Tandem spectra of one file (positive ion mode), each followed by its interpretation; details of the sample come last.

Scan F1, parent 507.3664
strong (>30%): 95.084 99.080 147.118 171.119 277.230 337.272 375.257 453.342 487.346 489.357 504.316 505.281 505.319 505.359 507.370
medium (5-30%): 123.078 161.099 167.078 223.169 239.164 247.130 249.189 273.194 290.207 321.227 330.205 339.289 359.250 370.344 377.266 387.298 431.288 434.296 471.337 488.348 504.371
Tentative composition C30H51O6+. It comes off at 7.3 min.

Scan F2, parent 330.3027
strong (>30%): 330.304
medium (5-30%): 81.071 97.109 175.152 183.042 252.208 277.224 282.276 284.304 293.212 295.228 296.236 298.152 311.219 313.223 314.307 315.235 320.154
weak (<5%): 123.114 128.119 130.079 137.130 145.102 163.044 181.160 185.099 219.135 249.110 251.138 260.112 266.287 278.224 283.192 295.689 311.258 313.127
Precursor loses CH2O2 + H2O to 266.287. Small ions: 81.071 C6H9+. It comes off at 7.3 min.

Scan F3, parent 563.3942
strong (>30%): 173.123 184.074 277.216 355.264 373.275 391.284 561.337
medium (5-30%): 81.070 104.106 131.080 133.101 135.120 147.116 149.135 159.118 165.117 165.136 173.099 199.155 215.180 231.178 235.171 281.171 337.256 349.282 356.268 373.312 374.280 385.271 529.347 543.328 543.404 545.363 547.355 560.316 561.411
Small ions: 133.101 C10H13+, 131.080 C5H11N2O2+, 104.106 C5H14NO+, 81.070 C6H9+. It comes off at 7.3 min.

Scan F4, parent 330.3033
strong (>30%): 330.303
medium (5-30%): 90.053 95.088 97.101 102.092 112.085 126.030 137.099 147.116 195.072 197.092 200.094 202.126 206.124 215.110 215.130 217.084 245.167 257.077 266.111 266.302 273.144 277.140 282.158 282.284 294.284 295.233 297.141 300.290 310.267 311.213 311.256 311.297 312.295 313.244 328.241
Tentative composition C19H40NO3+. This scan alone may not settle the call. It comes off at 7.3 min.

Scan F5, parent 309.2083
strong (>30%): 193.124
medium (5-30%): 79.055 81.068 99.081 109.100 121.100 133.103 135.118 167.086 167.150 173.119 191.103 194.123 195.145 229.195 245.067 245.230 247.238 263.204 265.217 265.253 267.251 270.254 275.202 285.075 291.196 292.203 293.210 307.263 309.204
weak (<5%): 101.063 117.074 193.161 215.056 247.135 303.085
Tentative composition C18H29O4+. Some main peaks are unassigned, so the spectrum may be mixed. It comes off at 7.4 min.

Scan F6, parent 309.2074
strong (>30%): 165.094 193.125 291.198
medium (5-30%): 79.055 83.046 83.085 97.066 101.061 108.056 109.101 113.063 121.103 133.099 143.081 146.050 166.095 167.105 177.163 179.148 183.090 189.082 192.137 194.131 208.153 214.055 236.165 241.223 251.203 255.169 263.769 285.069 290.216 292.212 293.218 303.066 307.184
Tentative composition C18H29O4+. This scan alone may not settle the call. Some main peaks are unassigned, so the spectrum may be mixed. It comes off at 7.4 min.

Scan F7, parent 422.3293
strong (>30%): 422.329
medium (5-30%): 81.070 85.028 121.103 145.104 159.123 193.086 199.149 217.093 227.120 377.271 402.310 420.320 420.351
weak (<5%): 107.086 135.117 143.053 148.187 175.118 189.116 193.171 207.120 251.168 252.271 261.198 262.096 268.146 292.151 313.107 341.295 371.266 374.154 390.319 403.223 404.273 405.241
Tentative composition C25H44NO4+. This scan alone may not settle the call. It comes off at 7.4 min.

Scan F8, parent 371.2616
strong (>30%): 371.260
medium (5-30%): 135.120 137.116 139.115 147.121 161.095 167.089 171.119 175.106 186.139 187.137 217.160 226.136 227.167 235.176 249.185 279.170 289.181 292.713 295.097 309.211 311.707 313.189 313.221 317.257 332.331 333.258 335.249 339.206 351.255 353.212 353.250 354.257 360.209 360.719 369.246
Tentative composition C24H35O3+. This scan alone may not settle the call. It comes off at 7.4 min.

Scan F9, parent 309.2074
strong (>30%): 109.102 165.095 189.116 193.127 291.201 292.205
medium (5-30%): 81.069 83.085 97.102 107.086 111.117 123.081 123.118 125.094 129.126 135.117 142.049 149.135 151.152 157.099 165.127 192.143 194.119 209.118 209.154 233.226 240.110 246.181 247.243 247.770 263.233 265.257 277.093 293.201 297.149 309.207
Tentative composition C18H29O4+. This scan alone may not settle the call. It comes off at 7.4 min.

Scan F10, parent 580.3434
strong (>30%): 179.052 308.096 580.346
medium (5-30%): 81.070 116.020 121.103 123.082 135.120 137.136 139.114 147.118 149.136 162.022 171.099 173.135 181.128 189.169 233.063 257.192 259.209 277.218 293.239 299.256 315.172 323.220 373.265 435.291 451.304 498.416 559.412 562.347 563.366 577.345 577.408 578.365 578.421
Likely formula C30H49N3O6S ([M+H]+, ion C30H50N3O6S+). It comes off at 7.4 min.
Peak formulas, by exact mass: 81.070: C6H9+; 147.118: C11H15+; 162.022: C5H8NO3S+; 173.135: C10H21S+; 179.052: C10H11OS+; 189.169: C11H25S+; 233.063: C13H13O2S+; 259.209: C15H31OS+; 299.256: C18H35O3+; 308.096: C15H18NO4S+; 373.265: C23H37N2S+; 580.346: precursor
Structure candidates for C30H49N3O6S [M+H]+, most likely first: CC(C)=CCCC(C)=CCCC(C)=CCCC(C)=CCSCC(NC(=O)CCC(N)C(=O)O)C(=O)NCC(=O)O 0.43; CC(C)=CCCC(C)=CCCC(C)=CCCC(C)=CCNC(CCC(=O)NC(CS)C(=O)NCC(=O)O)C(=O)O 0.08; something else 0.49

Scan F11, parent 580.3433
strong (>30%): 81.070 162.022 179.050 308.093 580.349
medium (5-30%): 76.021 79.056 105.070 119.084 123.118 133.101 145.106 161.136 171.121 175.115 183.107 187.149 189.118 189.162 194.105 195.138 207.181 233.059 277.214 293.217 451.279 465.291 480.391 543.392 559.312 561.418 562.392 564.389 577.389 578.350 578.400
Small ions: 133.101 C10H13+, 123.118 C9H15+, 105.070 C8H9+, 81.070 C6H9+, 79.056 C6H7+. It comes off at 7.4 min.

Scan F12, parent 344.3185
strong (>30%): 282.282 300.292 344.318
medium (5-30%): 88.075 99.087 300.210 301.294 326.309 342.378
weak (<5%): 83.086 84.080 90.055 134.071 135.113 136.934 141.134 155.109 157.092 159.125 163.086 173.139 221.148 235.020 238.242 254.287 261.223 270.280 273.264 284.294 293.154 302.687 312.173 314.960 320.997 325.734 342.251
Tentative composition C20H42NO3+. It comes off at 7.4 min.
Peak formulas, by exact mass: 83.086: C6H11+; 84.080: C5H10N+; 88.075: C4H10NO+; 90.055: C3H8NO2+; 270.280: C17H36NO+ loss of C3H6O2; 284.294: C18H38NO+ loss of C2H4O2; 300.292: C18H38NO2+ loss of C2H4O; 344.318: precursor

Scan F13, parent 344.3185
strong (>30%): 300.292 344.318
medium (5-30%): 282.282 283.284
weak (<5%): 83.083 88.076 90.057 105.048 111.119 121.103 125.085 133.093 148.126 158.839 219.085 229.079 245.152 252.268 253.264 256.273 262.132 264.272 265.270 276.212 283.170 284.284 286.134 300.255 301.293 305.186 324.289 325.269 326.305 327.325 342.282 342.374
The ion is C20H42NO3+. This scan alone may not settle the call. It comes off at 7.4 min.

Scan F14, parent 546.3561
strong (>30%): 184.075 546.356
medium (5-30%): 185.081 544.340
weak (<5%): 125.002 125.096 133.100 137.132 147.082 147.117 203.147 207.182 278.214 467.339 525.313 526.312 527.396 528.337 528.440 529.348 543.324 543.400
Likely formula C28H52NO7P ([M+H]+, ion C28H53NO7P+). Class: Glycerophospholipids. It comes off at 7.5 min.
Peak formulas, by exact mass: 184.075: C12H10NO+; 546.356: precursor

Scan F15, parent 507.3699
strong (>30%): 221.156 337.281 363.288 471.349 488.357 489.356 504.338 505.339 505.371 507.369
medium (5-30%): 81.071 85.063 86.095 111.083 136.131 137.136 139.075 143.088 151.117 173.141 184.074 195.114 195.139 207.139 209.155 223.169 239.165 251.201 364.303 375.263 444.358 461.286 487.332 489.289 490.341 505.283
Precursor loses NH3 to 490.341, H2O to 489.356, 2 H2O to 471.349. Small ions: 86.095 C5H12N+, 81.071 C6H9+. It comes off at 7.5 min.

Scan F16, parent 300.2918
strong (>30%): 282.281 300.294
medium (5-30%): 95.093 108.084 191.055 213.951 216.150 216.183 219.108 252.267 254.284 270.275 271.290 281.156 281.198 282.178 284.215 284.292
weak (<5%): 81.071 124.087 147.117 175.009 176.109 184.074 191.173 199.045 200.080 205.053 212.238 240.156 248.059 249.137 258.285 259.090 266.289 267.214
Precursor loses H2O to 282.281, CH2O2 to 254.284. Small ions: 81.071 C6H9+. It comes off at 7.5 min.

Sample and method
Organism: Mus musculus
MS platform: maXis
Preparation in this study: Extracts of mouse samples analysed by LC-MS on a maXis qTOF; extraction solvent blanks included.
Sample metadata: model: MUP-uPA; genotype: Cd8a knockout
Study: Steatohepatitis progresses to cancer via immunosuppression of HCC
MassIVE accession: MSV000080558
